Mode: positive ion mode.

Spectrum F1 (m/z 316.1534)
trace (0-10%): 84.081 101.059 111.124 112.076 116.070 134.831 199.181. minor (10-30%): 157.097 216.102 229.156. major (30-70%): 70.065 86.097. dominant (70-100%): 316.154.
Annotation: Tentative composition C18H22NO4+. A better scan would help confirm this. Retention time: 1.3 min.
Fragment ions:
  70.065: C4H8N+
  84.081: C5H10N+
  86.097: C5H12N+
  101.059: C5H9O2+
  112.076: C6H10NO+
  116.070: C5H10NO2+
  216.102: C13H14NO2+ (loss of C5H8O2)
  316.154: C18H22NO4+ precursor

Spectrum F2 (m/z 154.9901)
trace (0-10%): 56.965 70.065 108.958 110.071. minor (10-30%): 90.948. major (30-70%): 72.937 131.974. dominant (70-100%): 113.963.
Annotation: Reads as inorganic or metal-containing ion. Retention time: 1.3 min.

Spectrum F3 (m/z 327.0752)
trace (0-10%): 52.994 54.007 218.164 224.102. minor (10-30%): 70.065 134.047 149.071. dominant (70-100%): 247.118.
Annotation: Tentative composition C12H15N4O5S+. Retention time: 1.4 min.
Fragment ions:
  70.065: C4H8N+
  134.047: C7H6N2O+•
  149.071: C8H9N2O+ (loss of C4H6N2O4S)
  247.118: C12H15N4O2+ (loss of SO3)

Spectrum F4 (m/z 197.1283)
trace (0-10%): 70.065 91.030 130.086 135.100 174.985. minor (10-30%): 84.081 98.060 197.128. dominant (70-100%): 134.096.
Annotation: [M+H]+ of C10H16N2O2, probably alpha-Amino-1H-pyrrole-1-hexanoic acid, NC(CCCCn1cccc1)C(=O)O. Likely class: Carboxylic acids and derivatives. Retention time: 1.4 min.
Candidates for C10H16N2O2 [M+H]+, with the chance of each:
  alpha-Amino-1H-pyrrole-1-hexanoic acid, NC(CCCCn1cccc1)C(=O)O 71%
  not listed 29%
Fragment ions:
  70.065: C4H8N+ (loss of C6H9NO2)
  84.081: C5H10N+ (loss of C5H7NO2)
  98.060: C5H8NO+ (loss of C5H9NO)
  130.086: C6H12NO2+ (*CCCCC(N)C(=O)O)
  134.096: C9H12N+ (loss of CH5NO2)
  197.128: C10H17N2O2+ precursor

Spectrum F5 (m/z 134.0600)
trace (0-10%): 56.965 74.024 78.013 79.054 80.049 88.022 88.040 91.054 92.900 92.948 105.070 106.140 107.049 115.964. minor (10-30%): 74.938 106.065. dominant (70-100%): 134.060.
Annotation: Tentative composition C8H8NO+. Retention time: 1.4 min.
Candidates, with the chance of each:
  Phenylglycine, NC(C(=O)O)c1ccccc1 as [M+H-H2O]+ 15%
  1,2,3,6-Tetrahydrophthalimide, O=C1NC(=O)C2CC=CCC12 as [M+H-H2O]+ 5%
  Mandelonitrile, N#CC(O)c1ccccc1 as [M+H]+ 3%
  not listed 77%
Fragment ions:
  79.054: C6H7+ (loss of C2HNO)
  80.049: C5H6N+ (loss of C3H2O)
  91.054: C7H7+ (loss of HNCO)
  106.065: C7H8N+ (loss of CO)
  107.049: C7H7O+ (loss of HCN)
  134.060: C8H8NO+ precursor

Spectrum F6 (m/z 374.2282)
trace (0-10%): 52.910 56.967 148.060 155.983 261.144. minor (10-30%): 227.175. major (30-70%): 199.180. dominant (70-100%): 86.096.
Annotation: Tentatively Ile-Leu-Glu, CCC(C)C(N)C(=O)NC(CC(C)C)C(=O)NC(CCC(=O)O)C(=O)O or a related isomer (C17H31N3O6, [M+H]+). Retention time: 1.4 min.
Candidates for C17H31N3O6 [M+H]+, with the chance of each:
  Ile-Ile-Glu, CCC(C)C(N)C(=O)NC(C(=O)NC(CCC(=O)O)C(=O)O)C(C)CC 6%
  Leu-Leu-Glu, CC(C)CC(N)C(=O)NC(CC(C)C)C(=O)NC(CCC(=O)O)C(=O)O 6%
  Ile-Leu-Glu, CCC(C)C(N)C(=O)NC(CC(C)C)C(=O)NC(CCC(=O)O)C(=O)O 5%
  not listed 83%
Fragment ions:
  86.096: C5H12N+
  148.060: C5H10NO4+
  199.180: C11H23N2O+ (loss of C6H9NO5)
  227.175: C12H23N2O2+ (loss of C5H9NO4)
  261.144: C11H21N2O5+ (loss of C6H11NO)

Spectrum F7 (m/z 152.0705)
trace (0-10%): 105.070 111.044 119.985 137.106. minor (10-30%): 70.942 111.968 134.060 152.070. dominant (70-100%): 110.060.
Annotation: [M+H]+ of C8H9NO2; best candidate, uncertain: Acetaminophen, CC(=O)Nc1ccc(O)cc1. Retention time: 1.4 min.
Candidates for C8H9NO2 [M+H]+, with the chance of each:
  Acetaminophen, CC(=O)Nc1ccc(O)cc1 54%
  2-Acetamidophenol, CC(=O)Nc1ccccc1O 5%
  not listed 41%
Fragment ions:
  110.060: C6H8NO+ (loss of C2H2O)
  134.060: C8H8NO+ (loss of H2O)
  152.070: C8H10NO2+ precursor

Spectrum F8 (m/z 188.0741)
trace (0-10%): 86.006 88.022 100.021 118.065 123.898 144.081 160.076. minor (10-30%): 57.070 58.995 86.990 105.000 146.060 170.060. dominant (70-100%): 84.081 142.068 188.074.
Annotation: Likely formula C8H13NO2S ([M+H]+, ion C8H14NO2S+). Likely class: Carboxylic acids and derivatives. Retention time: 1.4 min.
Candidates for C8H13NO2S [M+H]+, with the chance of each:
  2-butan-2-yl-4,5-dihydro-1,3-thiazole-4-carboxylic acid, CCC(C)C1=NC(C(=O)O)CS1 34%
  CCCCC1=NC(C(=O)O)CS1 (in silico) 11%
  not listed 55%
Fragment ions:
  57.070: C4H9+ (loss of C4H5NO2S)
  58.995: C2H3S+ (loss of C6H11NO2)
  84.081: C5H10N+ (loss of C3H4O2S)
  86.006: C3H4NS+ (loss of C5H10O2)
  86.990: C3H3OS+ (loss of C5H11NO)
  88.022: C3H6NS+ (loss of C5H8O2)
  105.000: C3H5O2S+ (loss of C5H9N)
  142.068: C7H12NS+ (loss of CH2O2)
  188.074: C8H14NO2S+ precursor

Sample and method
Sample origin: Mus musculus
Mass spectrometer: Q Exactive
Preparation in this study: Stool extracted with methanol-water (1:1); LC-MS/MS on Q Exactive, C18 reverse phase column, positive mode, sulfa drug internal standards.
Strain: C57BL/6N
Material: stool
Treatment: MV
Sleep: sleep deprivation
Method: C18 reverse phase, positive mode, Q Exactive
Extract: methanol-water (1:1)
Latitude and longitude as deposited: 42.06 N, 87.67 W
Time: necropsy
Project: ONR Primary - Stool
